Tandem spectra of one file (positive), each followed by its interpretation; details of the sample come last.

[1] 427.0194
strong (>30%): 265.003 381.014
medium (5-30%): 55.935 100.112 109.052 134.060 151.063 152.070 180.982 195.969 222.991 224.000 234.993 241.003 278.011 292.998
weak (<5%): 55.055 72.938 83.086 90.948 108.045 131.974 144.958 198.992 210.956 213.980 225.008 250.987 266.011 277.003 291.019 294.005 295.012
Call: Ranked ion formulas (unconfirmed): C14H11N4O10S+, score 0.09. By mass alone: 134.060 C8H8NO+, 100.112 C6H14N+. Eluted at 4.5 min.

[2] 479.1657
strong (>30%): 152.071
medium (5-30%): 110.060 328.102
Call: By mass alone: 152.071 C8H10NO2+, 110.060 C6H8NO+. Eluted at 4.6 min.

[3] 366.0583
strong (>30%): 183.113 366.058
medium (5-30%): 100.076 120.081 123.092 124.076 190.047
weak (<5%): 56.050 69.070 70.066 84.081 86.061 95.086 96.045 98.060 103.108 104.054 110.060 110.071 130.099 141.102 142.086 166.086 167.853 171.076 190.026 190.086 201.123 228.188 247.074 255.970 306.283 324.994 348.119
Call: Losses from the precursor: C6H8O6 to 190.026. By mass alone: 141.102 C7H13N2O+, 124.076 C7H10NO+, 123.092 C7H11N2+, 120.081 C8H10N+, 100.076 C5H10NO+. Eluted at 4.6 min.

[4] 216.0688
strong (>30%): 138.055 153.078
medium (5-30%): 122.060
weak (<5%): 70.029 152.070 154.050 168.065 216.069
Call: Fragments: 152.070 C8H10NO2+, 138.055 C7H8NO2+, 122.060 C7H8NO+. Tentatively 3,4-dimethoxy-2-(methylsulfinylmethyl)pyridine, COc1ccnc(CS(C)=O)c1OC (C9H13NO3S, [M+H]+). Likely class: Pyridines and derivatives. Estimated probability 0.60. Eluted at 4.7 min.
Chance of each structure for C9H13NO3S [M+H]+: 0.60 3,4-dimethoxy-2-(methylsulfinylmethyl)pyridine, COc1ccnc(CS(C)=O)c1OC | 0.40 something else

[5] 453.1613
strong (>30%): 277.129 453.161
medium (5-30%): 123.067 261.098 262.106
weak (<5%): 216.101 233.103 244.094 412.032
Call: Ion C19H25N4O9+, likely [M+H]+ of C19H24N4O9; structure open. Estimated probability 0.90. Eluted at 4.7 min.

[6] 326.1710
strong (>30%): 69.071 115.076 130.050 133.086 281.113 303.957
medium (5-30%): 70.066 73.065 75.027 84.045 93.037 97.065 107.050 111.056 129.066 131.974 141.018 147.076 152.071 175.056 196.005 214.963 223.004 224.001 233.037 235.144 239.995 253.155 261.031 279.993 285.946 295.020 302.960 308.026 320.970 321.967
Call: Ion formula probably C15H24N3O5+. This scan alone may not settle the call. Estimated probability 0.69. Eluted at 4.8 min.

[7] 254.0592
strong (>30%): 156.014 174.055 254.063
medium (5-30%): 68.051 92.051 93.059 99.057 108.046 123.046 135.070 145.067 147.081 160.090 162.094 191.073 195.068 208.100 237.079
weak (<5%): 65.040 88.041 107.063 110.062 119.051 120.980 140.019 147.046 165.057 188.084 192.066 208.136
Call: Ion formula probably C10H12N3O3S+. The call may need more than this one scan. Eluted at 4.8 min.

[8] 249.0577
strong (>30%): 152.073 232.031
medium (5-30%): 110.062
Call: Ranked ion formulas (unconfirmed): C8H14ClN4OS+, score 0.14. Losses from the precursor: NH3 to 232.031. Eluted at 4.8 min.

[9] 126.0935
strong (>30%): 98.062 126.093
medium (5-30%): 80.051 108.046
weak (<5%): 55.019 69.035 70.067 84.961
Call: Losses from the precursor: C2H4 to 98.062, C2H6O to 80.051. Eluted at 4.8 min.

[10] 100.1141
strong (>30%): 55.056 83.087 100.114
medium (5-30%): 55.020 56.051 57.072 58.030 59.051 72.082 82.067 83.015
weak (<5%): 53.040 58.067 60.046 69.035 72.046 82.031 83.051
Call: Losses from the precursor: NH3 to 83.087, C2H7N to 55.056. Eluted at 4.8 min.

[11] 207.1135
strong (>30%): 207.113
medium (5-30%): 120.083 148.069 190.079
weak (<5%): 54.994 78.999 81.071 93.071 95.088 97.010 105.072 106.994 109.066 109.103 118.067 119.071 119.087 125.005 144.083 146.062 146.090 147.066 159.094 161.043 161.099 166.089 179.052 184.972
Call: Not annotated. Eluted at 4.8 min.

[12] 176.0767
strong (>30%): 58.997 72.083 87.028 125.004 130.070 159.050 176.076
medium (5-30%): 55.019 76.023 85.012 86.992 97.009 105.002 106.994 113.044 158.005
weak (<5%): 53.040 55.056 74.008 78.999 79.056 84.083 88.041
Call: Losses from the precursor: NH3 to 159.050, CH2O2 to 130.070. Eluted at 4.8 min.

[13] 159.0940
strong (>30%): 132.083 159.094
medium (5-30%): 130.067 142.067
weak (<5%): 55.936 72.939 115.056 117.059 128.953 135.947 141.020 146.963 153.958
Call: Losses from the precursor: NH3 to 142.067, HCN to 132.083. Eluted at 4.8 min.

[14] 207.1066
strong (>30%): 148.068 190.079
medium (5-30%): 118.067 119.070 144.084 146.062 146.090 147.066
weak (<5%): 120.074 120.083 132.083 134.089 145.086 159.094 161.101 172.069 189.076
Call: By mass alone: 119.070 C5H11O3+. Eluted at 4.8 min.

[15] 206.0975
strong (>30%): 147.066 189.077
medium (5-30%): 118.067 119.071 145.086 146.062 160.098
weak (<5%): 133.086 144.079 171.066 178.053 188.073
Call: By mass alone: 145.086 C7H13O3+. Eluted at 4.9 min.

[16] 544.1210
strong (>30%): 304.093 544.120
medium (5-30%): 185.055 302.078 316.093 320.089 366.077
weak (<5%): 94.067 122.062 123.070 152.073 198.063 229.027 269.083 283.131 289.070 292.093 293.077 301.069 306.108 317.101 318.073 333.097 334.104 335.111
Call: No confident match or formula. Eluted at 4.9 min.

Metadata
Organism: Homo sapiens
Study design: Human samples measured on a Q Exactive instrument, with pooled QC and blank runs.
Method: Q Exactive
Dataset: data grenoble-08-06-2020-blabla
